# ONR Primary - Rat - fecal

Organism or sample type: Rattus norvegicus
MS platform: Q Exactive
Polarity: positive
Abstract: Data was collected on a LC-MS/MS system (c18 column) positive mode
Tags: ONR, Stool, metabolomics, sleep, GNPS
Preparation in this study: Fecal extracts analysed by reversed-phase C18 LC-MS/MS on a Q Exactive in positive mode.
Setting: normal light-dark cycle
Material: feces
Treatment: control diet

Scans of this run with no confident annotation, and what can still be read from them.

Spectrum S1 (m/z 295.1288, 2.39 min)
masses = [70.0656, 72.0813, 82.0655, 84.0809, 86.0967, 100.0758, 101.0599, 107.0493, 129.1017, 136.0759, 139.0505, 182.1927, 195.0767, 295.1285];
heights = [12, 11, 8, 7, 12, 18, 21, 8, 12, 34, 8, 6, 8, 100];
assignment = ["C4H8N+", "C4H10N+", "C5H8N+", "C5H10N+", "C5H12N+", "C5H10NO+", "C5H9O2+", "C7H7O+", "C6H13N2O+", "C8H10NO+", "C6H7N2O2+", "", "C9H11N2O3+", "C14H19N2O5+ (precursor)"]
ID: Tentative composition C14H19N2O5+.

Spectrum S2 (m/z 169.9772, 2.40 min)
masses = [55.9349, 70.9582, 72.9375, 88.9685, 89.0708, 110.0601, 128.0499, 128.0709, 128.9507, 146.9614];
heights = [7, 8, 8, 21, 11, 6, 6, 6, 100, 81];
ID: Reads as inorganic or metal-containing ion.

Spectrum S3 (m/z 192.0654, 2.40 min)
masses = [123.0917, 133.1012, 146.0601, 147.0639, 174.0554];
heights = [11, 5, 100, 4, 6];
assignment = ["", "", "C9H8NO+ loss of CH2O2", "", "C10H8NO2+ loss of H2O"]
ID: [M+H]+ of C10H9NO3; best candidate, uncertain: 5-hydroxyindole-3-acetic acid, O=C(O)Cc1c[nH]c2ccc(O)cc12.
Possible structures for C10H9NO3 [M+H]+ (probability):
  5-hydroxyindole-3-acetic acid, O=C(O)Cc1c[nH]c2ccc(O)cc12: 56%
  (2-oxo-2,3-dihydro-1H-indol-3-yl)acetic acid, O=C(O)CC1C(O)=Nc2ccccc21: 7%
  something else: 37%

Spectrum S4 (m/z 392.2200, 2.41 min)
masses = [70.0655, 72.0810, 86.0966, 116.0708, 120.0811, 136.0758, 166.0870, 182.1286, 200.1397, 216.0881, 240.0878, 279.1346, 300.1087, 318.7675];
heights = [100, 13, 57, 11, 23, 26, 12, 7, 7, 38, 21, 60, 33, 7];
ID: Low-mass fragments fit 166.0870 C9H12NO2+, 136.0758 C8H10NO+, 120.0811 C8H10N+, 116.0708 C5H10NO2+, 86.0966 C5H12N+, 72.0810 C4H10N+, 70.0655 C4H8N+. Commonly read as 136.0758 (tyrosine immonium), 120.0811 (phenylalanine immonium), 86.0966 (leucine or isoleucine immonium), though other structures fit. No formula scored well. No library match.

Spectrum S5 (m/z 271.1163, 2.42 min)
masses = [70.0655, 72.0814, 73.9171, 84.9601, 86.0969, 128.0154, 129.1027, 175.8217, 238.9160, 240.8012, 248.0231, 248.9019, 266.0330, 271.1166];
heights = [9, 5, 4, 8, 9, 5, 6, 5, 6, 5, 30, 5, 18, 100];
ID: Low-mass fragments fit 129.1027 C6H13N2O+, 86.0969 C5H12N+, 72.0814 C4H10N+, 70.0655 C4H8N+. Commonly read as 86.0969 (leucine or isoleucine immonium), 70.0655 (proline immonium), though other structures fit. No formula scored well. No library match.

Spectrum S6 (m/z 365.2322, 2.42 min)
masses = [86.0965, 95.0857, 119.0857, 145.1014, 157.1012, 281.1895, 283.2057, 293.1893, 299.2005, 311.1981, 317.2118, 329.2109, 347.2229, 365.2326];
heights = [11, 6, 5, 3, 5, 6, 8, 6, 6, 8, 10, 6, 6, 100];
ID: Mass differences fit H2O to 347.2229, 2 H2O to 329.2109. Low-mass fragments fit 157.1012 C12H13+, 145.1014 C11H13+, 119.0857 C9H11+, 95.0857 C7H11+, 86.0965 C5H12N+. Commonly read as 86.0965 (leucine or isoleucine immonium), though other structures fit. No formula scored well. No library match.

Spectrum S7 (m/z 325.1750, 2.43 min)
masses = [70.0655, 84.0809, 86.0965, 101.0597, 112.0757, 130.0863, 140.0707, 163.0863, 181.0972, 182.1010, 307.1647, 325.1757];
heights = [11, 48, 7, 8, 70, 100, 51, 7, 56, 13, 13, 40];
assignment = ["C4H8N+", "C5H10N+", "C5H12N+", "C5H9O2+", "C6H10NO+", "C6H12NO2+", "C7H10NO2+", "C9H11N2O+", "C9H13N2O2+", "", "C16H23N2O4+ loss of H2O", "C16H25N2O5+ (precursor)"]
ID: Tentative composition C16H25N2O5+. A better scan would help confirm this.

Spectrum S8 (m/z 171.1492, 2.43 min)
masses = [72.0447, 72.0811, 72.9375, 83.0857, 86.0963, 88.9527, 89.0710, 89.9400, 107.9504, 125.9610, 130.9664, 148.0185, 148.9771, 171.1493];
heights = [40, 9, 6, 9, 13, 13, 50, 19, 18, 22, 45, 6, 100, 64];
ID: Tentative composition C9H19N2O+. Much of the strong signal is not assigned to this ion.
